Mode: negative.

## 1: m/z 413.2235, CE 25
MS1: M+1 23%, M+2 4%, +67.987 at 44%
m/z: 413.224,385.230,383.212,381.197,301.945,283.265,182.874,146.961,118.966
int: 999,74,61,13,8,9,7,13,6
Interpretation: Mass differences fit CH2O to 383.212, CH4O to 381.197. tR 6.4 min.

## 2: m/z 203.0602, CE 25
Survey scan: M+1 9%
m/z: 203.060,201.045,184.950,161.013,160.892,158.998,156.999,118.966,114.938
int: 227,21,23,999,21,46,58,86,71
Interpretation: Formula candidates: C8H12ClN2O2-, score 0.09. Mass differences fit C3H6 to 161.013. tR 6.3 min.

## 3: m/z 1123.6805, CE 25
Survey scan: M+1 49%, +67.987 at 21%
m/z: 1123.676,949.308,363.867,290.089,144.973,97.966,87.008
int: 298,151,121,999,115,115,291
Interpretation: [M-H]- of C55H100N2O21; a weak lead is GM3 d18:1/14:0, CCCCCCCCCCCCCC=CC(O)C(COC1OC(CO)C(OC2OC(CO)C(O)C(OC3(C(=O)O)CC(O)C(NC(C)=O)C(C(O)C(O)CO)O3)C2O)C(O)C1O)NC(=O)CCCCCCCCCCCCC or something close to it. A better scan would help confirm this. tR 6.4 min.
Peak formulas, by exact mass: m/z 290.089 C11H16NO8-; m/z 1123.676 C55H99N2O21- (precursor)
Structure candidates for C55H100N2O21 [M-H]-, most likely first: GM3 d20:1/12:0, CCCCCCCCCCCCCCCC=CC(O)C(COC1OC(CO)C(OC2OC(CO)C(O)C(OC3(C(=O)O)CC(O)C(NC(C)=O)C(C(O)C(O)CO)O3)C2O)C(O)C1O)NC(=O)CCCCCCCCCCC: 0.25; GM3 d18:1/14:0, CCCCCCCCCCCCCC=CC(O)C(COC1OC(CO)C(OC2OC(CO)C(O)C(OC3(C(=O)O)CC(O)C(NC(C)=O)C(C(O)C(O)CO)O3)C2O)C(O)C1O)NC(=O)CCCCCCCCCCCCC: 0.16; GM3 d18:0/14:1, CCCCC=CCCCCCCCC(=O)NC(COC1OC(CO)C(OC2OC(CO)C(O)C(OC3(C(=O)O)CC(O)C(NC(C)=O)C(C(O)C(O)CO)O3)C2O)C(O)C1O)C(O)CCCCCCCCCCCCCCC: 0.10; none of these: 0.49

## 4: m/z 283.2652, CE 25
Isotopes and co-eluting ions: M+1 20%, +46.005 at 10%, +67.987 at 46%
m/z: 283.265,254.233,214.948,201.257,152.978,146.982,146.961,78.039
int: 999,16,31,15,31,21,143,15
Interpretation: The ion is C18H35O2-. A better scan would help confirm this. tR 6.4 min.

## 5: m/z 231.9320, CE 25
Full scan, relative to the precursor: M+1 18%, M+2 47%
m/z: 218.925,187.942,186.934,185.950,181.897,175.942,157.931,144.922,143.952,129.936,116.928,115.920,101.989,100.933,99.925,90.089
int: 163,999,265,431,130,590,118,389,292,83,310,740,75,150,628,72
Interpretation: Reads as inorganic or metal-containing ion. tR 6.3 min.

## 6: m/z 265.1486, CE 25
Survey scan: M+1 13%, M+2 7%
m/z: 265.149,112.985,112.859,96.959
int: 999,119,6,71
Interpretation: Best ion formula, uncertain: C12H25O4S-. A better scan would help confirm this. tR 6.3 min.

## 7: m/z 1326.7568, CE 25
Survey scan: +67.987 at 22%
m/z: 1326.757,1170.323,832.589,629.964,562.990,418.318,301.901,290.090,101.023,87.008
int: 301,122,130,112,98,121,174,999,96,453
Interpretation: C63H112N3O26-; most likely C63H113N3O26 as [M-H]-. No structure assigned. tR 6.3 min.
Peak formulas, by exact mass: m/z 290.090 C11H16NO8-; m/z 418.318 C22H44NO6-; m/z 1326.757 C63H112N3O26- (precursor)
Structure candidates for C63H113N3O26 [M-H]-, most likely first: GM2 d18:1/14:0, CCCCCCCCCCCCCC=CC(O)C(COC1OC(CO)C(OC2OC(CO)C(OC3OC(CO)C(O)C(O)C3NC(C)=O)C(OC3(C(=O)O)CC(O)C(NC(C)=O)C(C(O)C(O)CO)O3)C2O)C(O)C1O)NC(=O)CCCCCCCCCCCCC: 0.52; GM2 d20:1/12:0, CCCCCCCCCCCCCCCC=CC(O)C(COC1OC(CO)C(OC2OC(CO)C(OC3OC(CO)C(O)C(O)C3NC(C)=O)C(OC3(C(=O)O)CC(O)C(NC(C)=O)C(C(O)C(O)CO)O3)C2O)C(O)C1O)NC(=O)CCCCCCCCCCC: 0.12; none of these: 0.36

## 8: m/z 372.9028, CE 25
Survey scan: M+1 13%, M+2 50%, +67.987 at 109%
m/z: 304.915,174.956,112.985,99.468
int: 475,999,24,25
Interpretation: Reads as inorganic or metal-containing ion. A better scan would help confirm this. tR 6.5 min.

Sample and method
Organism or sample type: Homo sapiens
Instrument: ABI Sciex 6600 TripleTOF
This injection: strain: PLC/PRF/5 (PLC) hepatocellular carcinoma cell line; material: Cultured cells; genotype: circLARP2 knockout; chromatography: HILIC; ACQUITY UPLC BEH Amide (100 x 2.1mm,1.7um)
Study: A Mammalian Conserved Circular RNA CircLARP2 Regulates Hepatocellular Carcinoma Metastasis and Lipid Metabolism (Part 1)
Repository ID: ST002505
